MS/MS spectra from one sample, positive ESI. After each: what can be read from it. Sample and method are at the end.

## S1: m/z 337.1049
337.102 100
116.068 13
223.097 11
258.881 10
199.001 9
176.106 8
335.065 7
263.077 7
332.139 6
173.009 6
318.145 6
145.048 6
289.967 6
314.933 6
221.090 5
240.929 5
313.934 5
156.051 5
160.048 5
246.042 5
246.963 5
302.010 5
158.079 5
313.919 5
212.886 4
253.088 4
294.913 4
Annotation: Composition C18H18NaO5+; not identified further. This ion alone may not settle the call. RT = 0.9 min

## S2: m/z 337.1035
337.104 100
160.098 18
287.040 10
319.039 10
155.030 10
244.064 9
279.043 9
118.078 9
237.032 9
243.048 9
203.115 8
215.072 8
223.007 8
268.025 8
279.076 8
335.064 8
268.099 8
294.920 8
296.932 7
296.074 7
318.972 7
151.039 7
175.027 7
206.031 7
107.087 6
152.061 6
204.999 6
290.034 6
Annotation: Composition C18H18NaO5+; not identified further. This ion alone may not settle the call. RT = 1.1 min

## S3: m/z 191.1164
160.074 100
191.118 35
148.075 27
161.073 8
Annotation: Tentative composition C11H15N2O+. This scan alone may not settle the call. Much of the strong signal is not assigned to this ion. RT = 0.8 min

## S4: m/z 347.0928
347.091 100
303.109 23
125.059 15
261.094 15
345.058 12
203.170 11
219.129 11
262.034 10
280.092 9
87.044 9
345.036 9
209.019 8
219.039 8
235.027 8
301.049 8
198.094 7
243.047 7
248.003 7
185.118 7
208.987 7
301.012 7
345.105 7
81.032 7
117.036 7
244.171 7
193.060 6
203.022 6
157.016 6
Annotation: Neutral losses: C2H6O to 301.049. Low-mass fragments fit 87.044 C4H7O2+. RT = 1.0 min

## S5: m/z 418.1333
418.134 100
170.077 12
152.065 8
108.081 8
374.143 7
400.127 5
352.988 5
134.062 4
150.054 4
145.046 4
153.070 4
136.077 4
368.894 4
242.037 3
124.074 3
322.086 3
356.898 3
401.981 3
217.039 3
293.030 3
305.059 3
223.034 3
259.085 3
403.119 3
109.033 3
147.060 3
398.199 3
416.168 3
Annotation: Tentative composition C17H24NO11+. This scan alone may not settle the call. RT = 0.9 min

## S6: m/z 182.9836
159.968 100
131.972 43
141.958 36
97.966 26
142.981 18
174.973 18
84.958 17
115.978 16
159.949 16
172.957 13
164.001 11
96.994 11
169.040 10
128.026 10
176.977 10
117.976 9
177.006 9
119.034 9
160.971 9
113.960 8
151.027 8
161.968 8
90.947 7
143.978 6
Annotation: Likely inorganic or metal-containing ion. This scan alone may not settle the call. (p = 0.73). RT = 1.0 min

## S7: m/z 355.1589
147.065 100 C6H11O4+
85.028 78 C4H5O2+
129.051 69
309.112 22
273.093 20
145.046 14
310.126 11
163.060 10 C6H11O5+ (C8H16O5 lost)
91.036 10
75.047 10
262.006 7
179.057 7
255.083 7
130.055 6
309.072 6
103.074 6 C5H11O2+
148.064 6
278.077 6
115.073 6
188.025 6
353.046 6
99.041 5
145.030 5
127.034 5
140.002 5
152.042 5
306.088 5
109.029 5 C6H5O2+
Annotation: Likely formula C14H26O10 ([M+H]+, ion C14H27O10+). Class: Organooxygen compounds. (p = 0.81). RT = 1.0 min.
Possible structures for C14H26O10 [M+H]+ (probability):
  Ethyl rutinoside, CCOC1OC(COC2OC(C)C(O)C(O)C2O)C(O)C(O)C1O, p=38%
  CCOC1OC(CO)C(O)CC1OC1OC(CO)C(O)C(O)C1O, p=4%
  3,6-di-O-methyl-glucopyranosyl-(1->4)-rhamnopyranose, COCC1OC(OC2C(C)OC(O)C(O)C2O)C(O)C(OC)C1O, p=3%
  something else, p=55%

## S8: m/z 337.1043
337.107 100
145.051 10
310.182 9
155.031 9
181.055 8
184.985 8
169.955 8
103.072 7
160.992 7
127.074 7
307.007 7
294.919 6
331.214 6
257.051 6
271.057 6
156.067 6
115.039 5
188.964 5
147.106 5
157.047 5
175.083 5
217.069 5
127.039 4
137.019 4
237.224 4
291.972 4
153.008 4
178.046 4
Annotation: Composition C18H18NaO5+; not identified further. This ion alone may not settle the call. RT = 1.1 min

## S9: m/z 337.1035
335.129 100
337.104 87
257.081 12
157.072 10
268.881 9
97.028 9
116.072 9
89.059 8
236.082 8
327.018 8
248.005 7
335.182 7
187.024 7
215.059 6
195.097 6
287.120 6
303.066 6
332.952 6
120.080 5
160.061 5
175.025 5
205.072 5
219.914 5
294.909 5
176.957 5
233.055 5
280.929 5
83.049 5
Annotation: Tentative composition C18H18NaO5+. This ion alone may not settle the call. RT = 0.8 min

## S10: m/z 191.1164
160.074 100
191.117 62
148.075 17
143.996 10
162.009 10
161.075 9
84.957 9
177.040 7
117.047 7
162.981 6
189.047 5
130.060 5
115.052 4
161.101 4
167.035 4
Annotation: Composition C11H15N2O+; not identified further. This scan alone may not settle the call. Much of the strong signal is not assigned to this ion. RT = 0.8 min

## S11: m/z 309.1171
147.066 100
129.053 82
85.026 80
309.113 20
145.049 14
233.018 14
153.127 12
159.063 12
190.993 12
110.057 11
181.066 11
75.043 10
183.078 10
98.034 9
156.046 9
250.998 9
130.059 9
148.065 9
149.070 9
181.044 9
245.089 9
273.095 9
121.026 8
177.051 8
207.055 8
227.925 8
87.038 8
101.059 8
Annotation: Tentative composition C12H21O9+. Much of the strong signal is not assigned to this ion. RT = 1.0 min

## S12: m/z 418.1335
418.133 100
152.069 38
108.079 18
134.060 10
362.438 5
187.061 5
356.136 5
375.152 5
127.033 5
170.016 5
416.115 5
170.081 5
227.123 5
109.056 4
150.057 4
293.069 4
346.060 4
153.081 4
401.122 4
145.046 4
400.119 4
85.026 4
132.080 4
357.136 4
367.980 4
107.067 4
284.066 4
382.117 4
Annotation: Tentative composition C17H24NO11+. This scan alone may not settle the call. RT = 0.9 min

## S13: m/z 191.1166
160.075 100 C10H10NO+ (CH5N lost)
191.117 52 C11H15N2O+ (precursor)
148.075 16 C9H10NO+ (C2H5N lost)
161.074 14
144.096 6
133.045 6
162.082 5
178.057 4
Annotation: Likely formula C11H14N2O ([M+H]+, ion C11H15N2O+). This scan alone may not settle the call. (p = 0.89). RT = 0.8 min.
Possible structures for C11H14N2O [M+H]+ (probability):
  N-Methylserotonin, CNCCc1c[nH]c2ccc(O)cc12, p=20%
  Norpsilocin, CNCCc1c[nH]c2cccc(O)c12, p=6%
  alline, CN1CCC2(O)c3ccccc3NC12, p=4%
  something else, p=70%

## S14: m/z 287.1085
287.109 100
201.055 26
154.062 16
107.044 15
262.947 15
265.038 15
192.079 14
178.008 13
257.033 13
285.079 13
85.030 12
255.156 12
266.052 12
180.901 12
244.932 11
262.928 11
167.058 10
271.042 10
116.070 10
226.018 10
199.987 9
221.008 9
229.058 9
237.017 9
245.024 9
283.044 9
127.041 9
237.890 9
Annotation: Neutral losses: C6H12O6 to 107.044. Low-mass fragments fit 116.070 C5H10NO2+. RT = 1.1 min

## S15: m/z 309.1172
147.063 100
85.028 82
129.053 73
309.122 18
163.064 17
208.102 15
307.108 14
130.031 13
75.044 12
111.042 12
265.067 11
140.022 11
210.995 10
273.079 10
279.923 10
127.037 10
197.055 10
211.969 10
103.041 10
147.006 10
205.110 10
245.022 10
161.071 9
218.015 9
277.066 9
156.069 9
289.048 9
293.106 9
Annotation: Composition C12H21O9+; not identified further. Much of the strong signal is not assigned to this ion. RT = 1.0 min

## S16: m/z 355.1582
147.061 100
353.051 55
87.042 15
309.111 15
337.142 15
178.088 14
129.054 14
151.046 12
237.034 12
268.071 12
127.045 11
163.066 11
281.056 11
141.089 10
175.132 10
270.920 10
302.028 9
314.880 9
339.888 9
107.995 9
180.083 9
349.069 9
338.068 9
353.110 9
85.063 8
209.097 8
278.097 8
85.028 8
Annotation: Composition C14H27O10+; not identified further. This scan alone may not settle the call. Much of the strong signal is not assigned to this ion. RT = 1.1 min

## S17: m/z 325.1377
325.140 100 C15H21N2O6+ (precursor)
145.074 48
163.086 46 C9H11N2O+ (C6H10O5 lost)
297.112 12
218.876 11
260.094 11
323.062 9
163.042 9
239.069 8
147.108 8
272.077 8
141.072 8
227.068 7 C14H11O3+ (CH10N2O3 lost)
123.053 7
218.059 7
151.037 7
281.038 7
281.150 7 C14H21N2O4+ (CO2 lost)
171.041 7 C6H7N2O4+ (C9H14O2 lost)
170.958 6
254.095 6
298.116 6
175.069 6
186.999 6 C5H3N2O6+ (C10H18 lost)
149.026 5
215.086 5
84.957 5
247.014 5
Annotation: Likely formula C15H20N2O6 ([M+H]+, ion C15H21N2O6+). This scan alone may not settle the call. (p = 0.84). RT = 0.9 min.
Possible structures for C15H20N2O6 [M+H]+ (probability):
  Cc1ccc2nc(COC3OC(CO)C(O)C(O)C3O)[nH]c2c1 (in silico), p=11%
  something else, p=89%

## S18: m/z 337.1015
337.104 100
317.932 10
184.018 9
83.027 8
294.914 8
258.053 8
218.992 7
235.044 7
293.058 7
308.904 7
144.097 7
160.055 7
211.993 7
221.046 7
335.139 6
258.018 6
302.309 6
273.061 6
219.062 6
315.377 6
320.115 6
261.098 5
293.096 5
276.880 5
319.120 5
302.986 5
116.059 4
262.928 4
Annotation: Tentative composition C18H18NaO5+. This ion alone may not settle the call. RT = 0.9 min

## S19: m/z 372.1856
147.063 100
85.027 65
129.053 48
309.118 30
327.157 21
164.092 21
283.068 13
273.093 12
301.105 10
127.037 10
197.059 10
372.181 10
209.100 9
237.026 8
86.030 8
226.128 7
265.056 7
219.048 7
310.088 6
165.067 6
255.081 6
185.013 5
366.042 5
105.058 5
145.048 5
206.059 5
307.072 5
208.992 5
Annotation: Tentative composition C14H30NO10+. This scan alone may not settle the call. Much of the strong signal is not assigned to this ion. RT = 1.0 min

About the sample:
Organism or sample type: Citrus sinensis
Mass spectrometer: maXis 4G
Study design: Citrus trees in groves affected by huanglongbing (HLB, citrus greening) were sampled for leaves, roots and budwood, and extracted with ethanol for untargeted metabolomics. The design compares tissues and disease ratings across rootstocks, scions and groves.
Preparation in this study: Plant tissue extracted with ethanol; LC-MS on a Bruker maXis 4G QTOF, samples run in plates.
Sample metadata: material: Leaf; hlb disease rating: 3; genotype: rootstock: Swingle; strain: Valencia
Title: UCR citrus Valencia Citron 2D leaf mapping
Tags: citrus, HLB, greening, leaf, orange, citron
